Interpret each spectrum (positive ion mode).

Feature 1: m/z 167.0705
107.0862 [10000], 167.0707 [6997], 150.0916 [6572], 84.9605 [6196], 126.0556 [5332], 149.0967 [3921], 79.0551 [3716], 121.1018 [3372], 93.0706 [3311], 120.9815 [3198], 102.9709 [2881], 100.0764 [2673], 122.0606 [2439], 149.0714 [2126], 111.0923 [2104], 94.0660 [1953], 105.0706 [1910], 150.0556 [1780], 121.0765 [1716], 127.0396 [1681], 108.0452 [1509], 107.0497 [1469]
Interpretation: Fragment formulas: 93.0706 C7H9+, 79.0551 C6H7+. Likely formula C9H10O3 ([M+H]+, ion C9H11O3+). Some main peaks are unassigned, so the spectrum may be mixed. Observed at 7.9 min.

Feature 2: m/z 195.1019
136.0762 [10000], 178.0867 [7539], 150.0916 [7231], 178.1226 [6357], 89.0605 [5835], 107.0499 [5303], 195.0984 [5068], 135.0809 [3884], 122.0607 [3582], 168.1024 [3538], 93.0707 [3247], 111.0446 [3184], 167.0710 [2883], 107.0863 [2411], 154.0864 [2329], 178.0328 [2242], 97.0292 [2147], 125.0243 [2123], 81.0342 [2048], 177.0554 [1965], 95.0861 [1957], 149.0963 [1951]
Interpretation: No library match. No formula scored well. Losses from the precursor: C2H4 to 167.0710, CH2O2 to 149.0963, C2H4O2 to 135.0809. By mass alone: 136.0762 C8H10NO+, 135.0809 C9H11O+, 122.0607 C7H8NO+, 111.0446 C6H7O2+, 107.0863 C8H11+, 107.0499 C7H7O+, 93.0707 C7H9+, 89.0605 C4H9O2+. Commonly read as 136.0762 (tyrosine immonium), 89.0605 (polyethylene glycol unit), though other structures fit. Observed at 7.9 min.

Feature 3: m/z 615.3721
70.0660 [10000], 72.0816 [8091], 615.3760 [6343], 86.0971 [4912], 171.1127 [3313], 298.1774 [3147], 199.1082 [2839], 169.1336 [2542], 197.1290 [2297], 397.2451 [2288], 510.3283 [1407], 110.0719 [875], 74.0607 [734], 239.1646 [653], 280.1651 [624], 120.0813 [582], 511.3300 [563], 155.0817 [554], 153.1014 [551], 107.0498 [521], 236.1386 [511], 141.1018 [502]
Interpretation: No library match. No formula scored well. By mass alone: 120.0813 C8H10N+, 110.0719 C5H8N3+, 107.0498 C7H7O+, 86.0971 C5H12N+, 74.0607 C3H8NO+, 72.0816 C4H10N+, 70.0660 C4H8N+. Commonly read as 86.0971 (leucine or isoleucine immonium), 70.0660 (proline immonium), though other structures fit. Observed at 8.0 min.

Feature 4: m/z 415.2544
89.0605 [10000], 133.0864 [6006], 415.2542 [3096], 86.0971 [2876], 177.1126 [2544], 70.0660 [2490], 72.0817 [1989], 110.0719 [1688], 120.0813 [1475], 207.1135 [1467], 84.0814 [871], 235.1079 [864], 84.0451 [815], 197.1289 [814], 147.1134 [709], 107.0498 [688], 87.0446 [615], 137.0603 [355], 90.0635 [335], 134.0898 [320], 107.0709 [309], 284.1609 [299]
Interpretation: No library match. No formula scored well. By mass alone: 147.1134 C6H15N2O2+, 133.0864 C6H13O3+, 120.0813 C8H10N+, 110.0719 C5H8N3+, 89.0605 C4H9O2+, 86.0971 C5H12N+, 84.0814 C5H10N+, 84.0451 C4H6NO+. Commonly read as 133.0864 (polyethylene glycol unit), 110.0719 (histidine immonium), 89.0605 (polyethylene glycol unit), though other structures fit. Observed at 8.0 min.

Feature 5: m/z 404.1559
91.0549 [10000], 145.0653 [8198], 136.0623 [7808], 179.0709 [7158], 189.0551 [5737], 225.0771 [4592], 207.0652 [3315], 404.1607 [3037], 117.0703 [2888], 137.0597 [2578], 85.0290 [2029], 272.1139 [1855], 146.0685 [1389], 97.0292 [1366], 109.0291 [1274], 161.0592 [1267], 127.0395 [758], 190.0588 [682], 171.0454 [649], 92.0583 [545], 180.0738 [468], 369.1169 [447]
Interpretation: Fragment formulas: 225.0771 C11H13O5+, 189.0551 C11H9O3+, 179.0709 C10H11O3+, 145.0653 C10H9O+, 117.0703 C9H9+, 91.0549 C7H7+. Best ion formula, uncertain: C17H26NO10+. Estimated probability 0.51. Observed at 8.0 min.

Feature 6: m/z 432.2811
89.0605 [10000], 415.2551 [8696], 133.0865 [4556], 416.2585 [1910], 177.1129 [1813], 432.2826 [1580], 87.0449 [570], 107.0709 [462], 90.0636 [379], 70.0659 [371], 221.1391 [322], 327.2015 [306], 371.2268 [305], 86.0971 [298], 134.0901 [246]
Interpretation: Main product ions: 415.2551 C18H39O10+, 177.1129 C8H17O4+, 133.0865 C6H13O3+, 107.0709 C4H11O3+, 89.0605 C4H9O2+, 87.0449 C4H7O2+. [M+NH4]+ of C18H38O10, probably Nonaethylene glycol, OCCOCCOCCOCCOCCOCCOCCOCCOCCO. Likely class: Organooxygen compounds. Estimated probability 0.86. Observed at 8.0 min.
Chance of each structure for C18H38O10 [M+NH4]+: Nonaethylene glycol, OCCOCCOCCOCCOCCOCCOCCOCCOCCO, p=0.86 | none of these, p=0.14

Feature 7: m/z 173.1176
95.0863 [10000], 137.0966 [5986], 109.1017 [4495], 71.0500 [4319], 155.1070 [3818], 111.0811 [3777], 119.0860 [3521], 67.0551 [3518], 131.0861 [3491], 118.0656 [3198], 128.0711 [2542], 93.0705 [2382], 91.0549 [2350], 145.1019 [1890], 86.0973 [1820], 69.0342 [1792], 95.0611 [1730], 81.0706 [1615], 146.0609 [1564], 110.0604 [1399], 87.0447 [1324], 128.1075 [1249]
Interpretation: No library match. No formula scored well. Losses from the precursor: H2O to 155.1070, 2 H2O to 137.0966, 3 H2O to 119.0860, CH2O2 + H2O to 109.1017. By mass alone: 128.0711 C6H10NO2+, 111.0811 C7H11O+, 109.1017 C8H13+, 95.0863 C7H11+, 87.0447 C4H7O2+, 81.0706 C6H9+, 71.0500 C4H7O+, 69.0342 C4H5O+. Observed at 8.0 min.

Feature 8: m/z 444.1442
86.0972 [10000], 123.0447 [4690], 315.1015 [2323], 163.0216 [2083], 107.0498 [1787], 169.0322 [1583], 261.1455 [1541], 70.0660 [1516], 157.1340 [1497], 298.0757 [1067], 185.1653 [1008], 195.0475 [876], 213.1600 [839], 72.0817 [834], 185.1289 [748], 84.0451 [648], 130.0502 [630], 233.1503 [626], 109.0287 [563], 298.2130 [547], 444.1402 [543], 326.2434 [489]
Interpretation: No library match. No formula scored well. Losses from the precursor: C5H7NO3 to 315.1015. By mass alone: 157.1340 C8H17N2O+, 130.0502 C5H8NO3+, 123.0447 C7H7O2+, 109.0287 C6H5O2+, 107.0498 C7H7O+, 86.0972 C5H12N+, 84.0451 C4H6NO+, 70.0660 C4H8N+. Commonly read as 86.0972 (leucine or isoleucine immonium), 70.0660 (proline immonium), though other structures fit. Observed at 8.0 min.

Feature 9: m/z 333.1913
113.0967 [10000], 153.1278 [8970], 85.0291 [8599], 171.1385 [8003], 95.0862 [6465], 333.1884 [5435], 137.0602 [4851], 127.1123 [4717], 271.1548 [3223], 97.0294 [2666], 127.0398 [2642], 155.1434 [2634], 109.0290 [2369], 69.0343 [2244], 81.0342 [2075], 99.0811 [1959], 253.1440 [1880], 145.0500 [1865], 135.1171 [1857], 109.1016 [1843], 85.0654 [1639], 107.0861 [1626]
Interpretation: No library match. No formula scored well. Losses from the precursor: C6H10O5 to 171.1385, C6H12O6 to 153.1278. By mass alone: 171.1385 C10H19O2+, 127.1123 C8H15O+, 127.0398 C6H7O3+, 113.0967 C7H13O+, 109.0290 C6H5O2+, 97.0294 C5H5O2+, 95.0862 C7H11+, 85.0291 C4H5O2+. Observed at 8.0 min.

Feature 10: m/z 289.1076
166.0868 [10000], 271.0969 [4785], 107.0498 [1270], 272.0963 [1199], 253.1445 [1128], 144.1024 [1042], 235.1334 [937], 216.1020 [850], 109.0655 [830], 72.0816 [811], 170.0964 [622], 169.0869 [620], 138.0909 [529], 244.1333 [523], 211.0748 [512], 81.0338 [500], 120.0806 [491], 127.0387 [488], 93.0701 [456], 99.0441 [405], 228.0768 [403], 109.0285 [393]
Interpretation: Fragments: 169.0869 C9H13O3+, 127.0387 C6H7O3+, 109.0655 C7H9O+, 107.0498 C7H7O+, 93.0701 C7H9+, 81.0338 C5H5O+. Likely formula C16H16O5 ([M+H]+, ion C16H17O5+). Some main peaks are unassigned, so the spectrum may be mixed. Observed at 8.0 min.

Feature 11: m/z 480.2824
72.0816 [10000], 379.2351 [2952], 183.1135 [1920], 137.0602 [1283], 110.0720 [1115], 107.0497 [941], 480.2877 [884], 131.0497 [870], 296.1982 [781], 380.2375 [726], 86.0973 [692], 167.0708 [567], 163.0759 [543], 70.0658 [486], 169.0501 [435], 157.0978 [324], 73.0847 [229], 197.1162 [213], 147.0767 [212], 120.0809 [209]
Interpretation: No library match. Formula candidates: C23H38N5O6+ (score 0.19, explains 83%). By mass alone: 110.0720 C5H8N3+, 107.0497 C7H7O+, 86.0973 C5H12N+, 72.0816 C4H10N+. Observed at 8.0 min.

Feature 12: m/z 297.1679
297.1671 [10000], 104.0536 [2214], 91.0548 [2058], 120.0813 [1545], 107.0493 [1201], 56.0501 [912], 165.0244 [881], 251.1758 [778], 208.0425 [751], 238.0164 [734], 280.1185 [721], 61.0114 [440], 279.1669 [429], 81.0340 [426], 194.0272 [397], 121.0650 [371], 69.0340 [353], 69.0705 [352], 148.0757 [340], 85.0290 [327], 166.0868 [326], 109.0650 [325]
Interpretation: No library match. No formula scored well. By mass alone: 121.0650 C8H9O+, 120.0813 C8H10N+, 107.0493 C7H7O+, 91.0548 C7H7+, 81.0340 C5H5O+, 69.0705 C5H9+, 69.0340 C4H5O+, 56.0501 C3H6N+. Commonly read as 120.0813 (phenylalanine immonium), 91.0548 (benzyl or tropylium), though other structures fit. Observed at 8.0 min.

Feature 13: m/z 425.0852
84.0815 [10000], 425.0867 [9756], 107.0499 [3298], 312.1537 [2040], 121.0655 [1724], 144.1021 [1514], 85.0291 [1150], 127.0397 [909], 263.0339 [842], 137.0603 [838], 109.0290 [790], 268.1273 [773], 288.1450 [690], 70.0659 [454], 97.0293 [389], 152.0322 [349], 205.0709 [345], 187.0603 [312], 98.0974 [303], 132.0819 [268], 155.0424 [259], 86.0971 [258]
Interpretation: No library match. No formula scored well. By mass alone: 127.0397 C6H7O3+, 121.0655 C8H9O+, 109.0290 C6H5O2+, 107.0499 C7H7O+, 85.0291 C4H5O2+, 84.0815 C5H10N+. Commonly read as 84.0815 (lysine or pipecolate immonium), though other structures fit. Observed at 8.0 min.

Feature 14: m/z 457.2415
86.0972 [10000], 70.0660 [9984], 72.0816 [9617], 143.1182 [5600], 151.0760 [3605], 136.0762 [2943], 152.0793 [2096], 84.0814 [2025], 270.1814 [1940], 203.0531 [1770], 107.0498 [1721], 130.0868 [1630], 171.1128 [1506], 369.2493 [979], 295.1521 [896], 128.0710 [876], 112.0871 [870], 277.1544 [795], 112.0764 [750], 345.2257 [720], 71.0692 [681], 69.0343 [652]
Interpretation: Best ion formula, uncertain: C19H33N6O7+. The call may need more than this one scan. Estimated probability 0.76. Observed at 8.0 min.

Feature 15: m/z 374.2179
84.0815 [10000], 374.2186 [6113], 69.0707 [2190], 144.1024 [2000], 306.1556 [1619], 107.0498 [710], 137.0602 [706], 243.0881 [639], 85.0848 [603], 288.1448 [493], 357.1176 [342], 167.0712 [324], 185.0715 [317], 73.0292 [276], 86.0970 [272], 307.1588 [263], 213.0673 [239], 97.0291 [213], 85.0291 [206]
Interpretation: Assigned ions: 306.1556 C13H24NO7+, 144.1024 C7H14NO2+, 137.0602 C8H9O2+, 107.0498 C7H7O+, 84.0815 C5H10N+, 69.0707 C5H9+. Best ion formula, uncertain: C18H32NO7+. Estimated probability 0.66. Observed at 8.0 min.

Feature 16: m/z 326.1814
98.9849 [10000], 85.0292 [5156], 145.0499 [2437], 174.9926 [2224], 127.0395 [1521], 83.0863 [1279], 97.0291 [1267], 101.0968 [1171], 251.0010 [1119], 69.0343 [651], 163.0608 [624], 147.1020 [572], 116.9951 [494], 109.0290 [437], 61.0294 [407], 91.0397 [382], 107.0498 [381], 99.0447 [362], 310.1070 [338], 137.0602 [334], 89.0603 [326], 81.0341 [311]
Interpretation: Fragments: 145.0499 C6H9O4+, 85.0292 C4H5O2+. Likely formula C13H24O8 ([M+NH4]+, ion C13H28NO8+). Some main peaks are unassigned, so the spectrum may be mixed. Observed at 8.0 min.

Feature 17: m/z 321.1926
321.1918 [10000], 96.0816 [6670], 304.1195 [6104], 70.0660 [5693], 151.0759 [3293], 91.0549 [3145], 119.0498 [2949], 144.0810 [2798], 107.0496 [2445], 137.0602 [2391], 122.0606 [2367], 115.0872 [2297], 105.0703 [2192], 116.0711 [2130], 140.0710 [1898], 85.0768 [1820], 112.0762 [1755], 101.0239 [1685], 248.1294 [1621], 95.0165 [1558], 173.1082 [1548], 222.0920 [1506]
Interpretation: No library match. No formula scored well. By mass alone: 140.0710 C7H10NO2+, 122.0606 C7H8NO+, 116.0711 C5H10NO2+, 115.0872 C5H11N2O+, 107.0496 C7H7O+, 105.0703 C8H9+, 96.0816 C6H10N+, 91.0549 C7H7+. Commonly read as 91.0549 (benzyl or tropylium), though other structures fit. Observed at 8.0 min.

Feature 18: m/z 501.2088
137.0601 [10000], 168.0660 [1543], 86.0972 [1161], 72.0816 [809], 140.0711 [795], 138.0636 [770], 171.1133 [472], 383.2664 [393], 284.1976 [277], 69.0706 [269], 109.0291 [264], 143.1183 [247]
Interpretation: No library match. No formula scored well. By mass alone: 168.0660 C8H10NO3+, 140.0711 C7H10NO2+, 86.0972 C5H12N+, 72.0816 C4H10N+. Observed at 8.0 min.

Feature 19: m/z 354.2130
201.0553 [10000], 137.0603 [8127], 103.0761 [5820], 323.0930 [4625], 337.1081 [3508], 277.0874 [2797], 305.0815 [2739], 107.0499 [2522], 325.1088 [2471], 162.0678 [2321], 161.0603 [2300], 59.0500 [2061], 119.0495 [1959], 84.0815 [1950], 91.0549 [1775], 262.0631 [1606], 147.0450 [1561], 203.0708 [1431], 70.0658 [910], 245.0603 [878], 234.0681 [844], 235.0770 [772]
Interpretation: Best ion formula, uncertain: C15H32NO8+. Another ion of the same compound would help confirm this. Estimated probability 0.60. Observed at 8.1 min.

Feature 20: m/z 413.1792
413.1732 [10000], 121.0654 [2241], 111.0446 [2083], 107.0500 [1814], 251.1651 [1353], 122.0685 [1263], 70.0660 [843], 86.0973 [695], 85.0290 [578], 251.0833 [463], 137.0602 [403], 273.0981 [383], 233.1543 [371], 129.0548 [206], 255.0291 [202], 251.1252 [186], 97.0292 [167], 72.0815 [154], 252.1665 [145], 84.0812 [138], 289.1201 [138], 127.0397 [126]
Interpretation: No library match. No formula scored well. By mass alone: 121.0654 C8H9O+, 111.0446 C6H7O2+, 107.0500 C7H7O+, 97.0292 C5H5O2+, 86.0973 C5H12N+, 85.0290 C4H5O2+, 72.0815 C4H10N+, 70.0660 C4H8N+. Commonly read as 86.0973 (leucine or isoleucine immonium), 70.0660 (proline immonium), though other structures fit. Observed at 8.1 min.

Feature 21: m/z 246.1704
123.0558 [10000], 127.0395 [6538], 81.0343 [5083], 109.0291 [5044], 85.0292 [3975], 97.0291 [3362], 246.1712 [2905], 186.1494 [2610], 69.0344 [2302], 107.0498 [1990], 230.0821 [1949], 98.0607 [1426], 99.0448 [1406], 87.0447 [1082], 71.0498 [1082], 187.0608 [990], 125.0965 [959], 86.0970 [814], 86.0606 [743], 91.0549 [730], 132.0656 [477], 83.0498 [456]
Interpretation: Best ion formula, uncertain: C12H24NO4+. The call may need more than this one scan. Estimated probability 0.63. Observed at 8.1 min.

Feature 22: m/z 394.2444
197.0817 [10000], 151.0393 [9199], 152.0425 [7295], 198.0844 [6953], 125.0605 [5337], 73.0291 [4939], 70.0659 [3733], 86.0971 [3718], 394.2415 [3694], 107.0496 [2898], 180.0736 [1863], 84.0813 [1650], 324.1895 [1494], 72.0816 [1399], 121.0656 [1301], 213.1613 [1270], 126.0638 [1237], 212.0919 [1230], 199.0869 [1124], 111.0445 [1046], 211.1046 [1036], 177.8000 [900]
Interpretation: The ion is C18H36NO8+. This scan alone may not settle the call. Estimated probability 0.95. Observed at 8.1 min.

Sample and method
Organism: Cyrtopodium glutiniferum
Mass spectrometer: Q Exactive Plus
Preparation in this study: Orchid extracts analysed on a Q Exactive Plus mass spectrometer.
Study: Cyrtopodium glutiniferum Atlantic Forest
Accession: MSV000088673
